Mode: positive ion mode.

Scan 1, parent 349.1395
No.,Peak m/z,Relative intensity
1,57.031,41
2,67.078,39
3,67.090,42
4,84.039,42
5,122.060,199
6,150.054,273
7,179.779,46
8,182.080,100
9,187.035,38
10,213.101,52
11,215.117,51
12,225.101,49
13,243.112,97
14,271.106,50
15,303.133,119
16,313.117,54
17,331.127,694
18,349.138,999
Main product ions: 150.054 C8H8NO2+, 122.060 C7H8NO+. C17H21N2O6+; most likely C17H20N2O6 as [M+H]+. No structure assigned. Retention time: 1.2 min.

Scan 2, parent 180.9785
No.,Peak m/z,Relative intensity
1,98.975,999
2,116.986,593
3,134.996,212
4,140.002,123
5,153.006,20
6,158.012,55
Likely inorganic or metal-containing ion. Confidence 0.80. Retention time: 1.3 min.

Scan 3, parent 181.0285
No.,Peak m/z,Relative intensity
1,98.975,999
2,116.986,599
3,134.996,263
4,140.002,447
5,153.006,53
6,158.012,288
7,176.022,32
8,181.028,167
Probably not a sample metabolite as such: calcium adduct ion, CaC6H9N2O2+. Confidence 0.89. Retention time: 1.3 min.

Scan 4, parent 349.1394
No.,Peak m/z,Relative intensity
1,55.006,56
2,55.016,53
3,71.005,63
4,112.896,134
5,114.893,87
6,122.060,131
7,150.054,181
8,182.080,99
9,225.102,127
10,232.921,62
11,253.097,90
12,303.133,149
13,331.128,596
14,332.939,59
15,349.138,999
C17H21N2O6+; most likely C17H20N2O6 as [M+H]+. No structure assigned. Retention time: 1.3 min.

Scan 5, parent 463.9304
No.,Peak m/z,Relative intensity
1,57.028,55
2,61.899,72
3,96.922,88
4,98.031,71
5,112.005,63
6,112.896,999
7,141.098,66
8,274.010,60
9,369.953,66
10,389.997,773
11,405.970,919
Likely inorganic or metal-containing ion. Confidence 0.80. Retention time: 1.3 min.

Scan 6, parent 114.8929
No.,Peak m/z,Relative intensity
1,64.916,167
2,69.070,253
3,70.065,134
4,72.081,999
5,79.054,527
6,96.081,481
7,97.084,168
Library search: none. Formula: undetermined. Retention time: 1.3 min.

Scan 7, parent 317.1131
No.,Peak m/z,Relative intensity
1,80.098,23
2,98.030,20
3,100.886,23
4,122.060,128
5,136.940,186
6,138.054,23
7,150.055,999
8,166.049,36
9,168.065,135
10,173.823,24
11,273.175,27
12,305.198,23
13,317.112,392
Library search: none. Formula candidates: C16H17N2O5+ (56% of fragment height). If right, neutral C16H16N2O5, [M+H]+. Assuming C16H17N2O5+: fragments: 168.065 C8H10NO3+, 150.055 C8H8NO2+. Retention time: 1.4 min.

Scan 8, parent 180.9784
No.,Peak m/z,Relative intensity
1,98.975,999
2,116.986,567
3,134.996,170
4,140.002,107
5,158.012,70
Likely inorganic or metal-containing ion. Confidence 0.80. Retention time: 1.4 min.

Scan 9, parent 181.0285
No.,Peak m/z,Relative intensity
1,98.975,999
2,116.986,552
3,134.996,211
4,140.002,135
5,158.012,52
Probably not a sample metabolite as such: calcium adduct ion, CaC6H9N2O2+. Confidence 0.89. Retention time: 1.4 min.

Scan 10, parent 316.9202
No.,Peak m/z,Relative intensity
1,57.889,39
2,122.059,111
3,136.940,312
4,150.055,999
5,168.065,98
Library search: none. Formula: undetermined. Retention time: 1.4 min.

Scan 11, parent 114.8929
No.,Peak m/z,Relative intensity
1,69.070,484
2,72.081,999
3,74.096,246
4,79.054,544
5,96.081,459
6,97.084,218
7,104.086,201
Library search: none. Formula: undetermined. Retention time: 1.4 min.

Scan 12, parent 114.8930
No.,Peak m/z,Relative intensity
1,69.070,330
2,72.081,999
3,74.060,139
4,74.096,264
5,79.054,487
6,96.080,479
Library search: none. Formula: undetermined. Retention time: 1.5 min.

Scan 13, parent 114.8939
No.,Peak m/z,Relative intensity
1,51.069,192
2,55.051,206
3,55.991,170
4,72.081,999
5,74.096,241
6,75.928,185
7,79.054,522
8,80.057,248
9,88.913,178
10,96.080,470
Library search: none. Formula: undetermined. Retention time: 1.6 min.

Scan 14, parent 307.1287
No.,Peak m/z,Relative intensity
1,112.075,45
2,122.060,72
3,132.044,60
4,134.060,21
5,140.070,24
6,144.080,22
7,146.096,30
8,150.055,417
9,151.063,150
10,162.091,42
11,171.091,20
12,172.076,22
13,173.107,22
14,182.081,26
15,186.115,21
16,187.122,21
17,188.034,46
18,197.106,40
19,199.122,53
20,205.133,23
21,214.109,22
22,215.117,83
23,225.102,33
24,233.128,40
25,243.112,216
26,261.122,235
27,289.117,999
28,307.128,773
Main product ions: 243.112 C14H15N2O2+, 150.055 C8H8NO2+. C15H19N2O5+; most likely C15H18N2O5 as [M+H]+. No structure assigned. Retention time: 1.6 min.

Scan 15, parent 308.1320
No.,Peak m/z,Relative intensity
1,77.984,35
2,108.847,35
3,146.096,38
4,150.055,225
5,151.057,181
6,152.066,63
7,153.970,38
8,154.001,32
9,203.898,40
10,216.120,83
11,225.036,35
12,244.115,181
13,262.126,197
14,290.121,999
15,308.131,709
Tentative composition C15H19N2O5+. What was isolated is the M+1 isotope of that ion. Retention time: 1.6 min.

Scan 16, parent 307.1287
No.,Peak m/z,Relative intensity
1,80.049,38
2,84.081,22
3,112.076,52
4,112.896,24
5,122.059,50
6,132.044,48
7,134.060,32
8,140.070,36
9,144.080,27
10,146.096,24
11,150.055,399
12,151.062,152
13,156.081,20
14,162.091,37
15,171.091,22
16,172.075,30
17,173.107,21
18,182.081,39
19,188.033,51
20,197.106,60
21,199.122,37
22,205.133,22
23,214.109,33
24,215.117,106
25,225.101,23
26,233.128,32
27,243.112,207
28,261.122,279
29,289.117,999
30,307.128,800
C15H19N2O5+; most likely C15H18N2O5 as [M+H]+. No structure assigned. Retention time: 1.8 min.

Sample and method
MS platform: Thermo Fusion
Sample: method: positive ion mode; run type: standard; material: metabolite standards
Data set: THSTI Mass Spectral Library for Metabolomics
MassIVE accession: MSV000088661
